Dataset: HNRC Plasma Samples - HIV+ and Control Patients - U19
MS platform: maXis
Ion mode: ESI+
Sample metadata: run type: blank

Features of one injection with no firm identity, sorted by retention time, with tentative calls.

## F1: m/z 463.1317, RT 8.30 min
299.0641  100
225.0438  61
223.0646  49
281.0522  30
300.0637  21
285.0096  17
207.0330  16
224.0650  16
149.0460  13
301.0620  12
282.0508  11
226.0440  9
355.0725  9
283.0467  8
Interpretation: No confident formula. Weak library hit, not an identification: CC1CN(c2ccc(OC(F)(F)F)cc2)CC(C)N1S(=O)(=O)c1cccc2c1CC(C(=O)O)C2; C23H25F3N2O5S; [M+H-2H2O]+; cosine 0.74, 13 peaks.

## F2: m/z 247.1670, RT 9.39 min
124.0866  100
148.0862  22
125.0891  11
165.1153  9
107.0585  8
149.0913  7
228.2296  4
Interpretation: Best ion formula, uncertain: C12H19N6+. Confidence 0.74.
Annotated peaks: m/z 124.0866 C6H10N3+; m/z 148.0862 C8H10N3+ (loss of C4H9N3)

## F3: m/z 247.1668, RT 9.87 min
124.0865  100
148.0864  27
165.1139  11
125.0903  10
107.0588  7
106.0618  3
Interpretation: Best ion formula, uncertain: C12H19N6+. Confidence 0.74.
Annotated peaks: m/z 124.0865 C6H10N3+; m/z 148.0864 C8H10N3+ (loss of C4H9N3); m/z 165.1139 C8H13N4+ (loss of C4H6N2)

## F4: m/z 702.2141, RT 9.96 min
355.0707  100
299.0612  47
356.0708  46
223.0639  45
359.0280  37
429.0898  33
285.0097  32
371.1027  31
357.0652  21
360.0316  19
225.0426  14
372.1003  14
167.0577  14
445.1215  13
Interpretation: Reads as siloxane background ion. Confidence 0.95.

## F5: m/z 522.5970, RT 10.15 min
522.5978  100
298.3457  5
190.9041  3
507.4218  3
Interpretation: Ion formula C36H76N+; adduct and structure open.

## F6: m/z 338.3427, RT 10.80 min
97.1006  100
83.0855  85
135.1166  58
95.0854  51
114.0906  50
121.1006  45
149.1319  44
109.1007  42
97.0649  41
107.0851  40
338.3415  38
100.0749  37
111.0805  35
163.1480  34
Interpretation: C22H44NO+; most likely C22H43NO as [M+H]+. No structure assigned. Class: Fatty Acyls. Confidence 0.96.
Annotated peaks: m/z 83.0855 C6H11+; m/z 95.0854 C7H11+; m/z 97.0649 C6H9O+; m/z 97.1006 C7H13+; m/z 100.0749 C5H10NO+; m/z 107.0851 C8H11+; m/z 109.1007 C8H13+; m/z 111.0805 C7H11O+; m/z 114.0906 C6H12NO+; m/z 121.1006 C9H13+; m/z 135.1166 C10H15+; m/z 149.1319 C11H17+; m/z 163.1480 C12H19+; m/z 338.3415 C22H44NO+ precursor

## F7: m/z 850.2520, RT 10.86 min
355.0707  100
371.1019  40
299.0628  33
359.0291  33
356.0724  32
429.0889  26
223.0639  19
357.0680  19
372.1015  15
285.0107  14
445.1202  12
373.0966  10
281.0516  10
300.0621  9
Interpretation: Reads as siloxane background ion. Confidence 0.95.

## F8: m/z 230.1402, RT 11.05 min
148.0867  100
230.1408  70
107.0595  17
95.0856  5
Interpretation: Best ion formula, uncertain: C12H16N5+. Confidence 0.59.
Annotated peaks: m/z 95.0856 C7H11+; m/z 107.0595 C6H7N2+; m/z 148.0867 C8H10N3+ (loss of C4H6N2); m/z 230.1408 C12H16N5+ precursor

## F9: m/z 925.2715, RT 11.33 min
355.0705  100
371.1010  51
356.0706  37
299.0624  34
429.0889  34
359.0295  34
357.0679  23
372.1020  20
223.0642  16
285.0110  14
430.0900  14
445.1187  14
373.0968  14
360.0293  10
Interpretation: Reads as siloxane background ion. Confidence 0.95.

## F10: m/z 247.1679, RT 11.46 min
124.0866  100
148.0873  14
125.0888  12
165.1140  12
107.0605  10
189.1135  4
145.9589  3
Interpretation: Best ion formula, uncertain: C12H19N6+. Confidence 0.74.
Annotated peaks: m/z 107.0605 C6H7N2+; m/z 124.0866 C6H10N3+; m/z 148.0873 C8H10N3+ (loss of C4H9N3); m/z 165.1140 C8H13N4+ (loss of C4H6N2)

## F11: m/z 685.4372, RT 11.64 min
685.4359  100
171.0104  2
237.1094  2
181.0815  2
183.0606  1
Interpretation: Best ion formula, uncertain: C42H63NaO4P+. Another ion of the same compound would help confirm this.

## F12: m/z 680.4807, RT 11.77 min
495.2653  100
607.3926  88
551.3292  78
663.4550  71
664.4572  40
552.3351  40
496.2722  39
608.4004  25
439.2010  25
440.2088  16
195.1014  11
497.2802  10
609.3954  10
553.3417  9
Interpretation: [M+NH4]+ of C42H63O4P, probably Tris(2,4-di-tert-butylphenyl)phosphate, CC(C)(C)c1ccc(OP(=O)(Oc2ccc(C(C)(C)C)cc2C(C)(C)C)Oc2ccc(C(C)(C)C)cc2C(C)(C)C)c(C(C)(C)C)c1. Class: Organic phosphoric acids and derivatives. Confidence 0.80.
Annotated peaks: m/z 439.2010 C26H32O4P+; m/z 440.2088 C26H33O4P+•; m/z 495.2653 C30H40O4P+; m/z 496.2722 C30H41O4P+•; m/z 497.2802 C30H42O4P+; m/z 551.3292 C34H48O4P+; m/z 552.3351 C34H49O4P+•; m/z 553.3417 C34H50O4P+; m/z 607.3926 C38H56O4P+ (loss of C4H11N); m/z 608.4004 C38H57O4P+•; m/z 663.4550 C42H64O4P+ (loss of NH3)
Ranked candidates for C42H63O4P [M+NH4]+: Tris(2,4-di-tert-butylphenyl)phosphate, CC(C)(C)c1ccc(OP(=O)(Oc2ccc(C(C)(C)C)cc2C(C)(C)C)Oc2ccc(C(C)(C)C)cc2C(C)(C)C)c(C(C)(C)C)c1, p=80%; not listed, p=20%

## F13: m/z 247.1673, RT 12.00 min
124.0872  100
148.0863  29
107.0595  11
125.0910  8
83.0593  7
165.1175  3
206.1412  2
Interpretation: Best ion formula, uncertain: C12H19N6+. Confidence 0.74.
Annotated peaks: m/z 107.0595 C6H7N2+; m/z 124.0872 C6H10N3+; m/z 148.0863 C8H10N3+ (loss of C4H9N3)

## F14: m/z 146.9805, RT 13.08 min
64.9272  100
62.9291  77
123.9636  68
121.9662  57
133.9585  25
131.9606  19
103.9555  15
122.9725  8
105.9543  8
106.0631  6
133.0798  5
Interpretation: Reads as inorganic or metal-containing ion. Confidence 0.80.

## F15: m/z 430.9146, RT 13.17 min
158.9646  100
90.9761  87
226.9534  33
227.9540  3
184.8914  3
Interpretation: Reads as salt cluster ion (C6H6O12Na7+). Confidence 0.84.

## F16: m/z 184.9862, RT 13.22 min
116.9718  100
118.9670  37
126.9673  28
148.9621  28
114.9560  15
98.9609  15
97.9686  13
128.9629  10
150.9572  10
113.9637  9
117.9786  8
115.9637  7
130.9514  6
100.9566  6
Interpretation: Reads as inorganic or metal-containing ion. Confidence 0.80.

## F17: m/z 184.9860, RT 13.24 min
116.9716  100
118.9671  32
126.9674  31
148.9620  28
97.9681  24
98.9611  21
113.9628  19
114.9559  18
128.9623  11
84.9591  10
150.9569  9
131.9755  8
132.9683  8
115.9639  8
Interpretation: Reads as inorganic or metal-containing ion. Confidence 0.80.

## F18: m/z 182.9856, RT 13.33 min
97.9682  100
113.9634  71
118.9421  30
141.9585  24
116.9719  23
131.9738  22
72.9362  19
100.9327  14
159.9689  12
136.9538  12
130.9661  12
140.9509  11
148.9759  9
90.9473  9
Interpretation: Reads as inorganic or metal-containing ion. Confidence 0.80.

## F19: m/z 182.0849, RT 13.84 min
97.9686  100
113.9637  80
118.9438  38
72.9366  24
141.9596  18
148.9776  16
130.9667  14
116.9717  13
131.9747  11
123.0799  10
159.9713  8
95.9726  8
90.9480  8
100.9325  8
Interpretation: Reads as inorganic or metal-containing ion. Confidence 0.80.

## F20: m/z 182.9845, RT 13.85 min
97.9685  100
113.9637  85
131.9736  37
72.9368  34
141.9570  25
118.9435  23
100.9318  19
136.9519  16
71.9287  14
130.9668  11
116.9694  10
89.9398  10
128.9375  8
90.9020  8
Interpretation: Reads as inorganic or metal-containing ion. Confidence 0.80.

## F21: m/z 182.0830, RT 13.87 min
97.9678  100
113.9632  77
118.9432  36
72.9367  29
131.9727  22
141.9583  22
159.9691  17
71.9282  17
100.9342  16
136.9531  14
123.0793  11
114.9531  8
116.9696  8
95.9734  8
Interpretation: Reads as inorganic or metal-containing ion. Confidence 0.80.
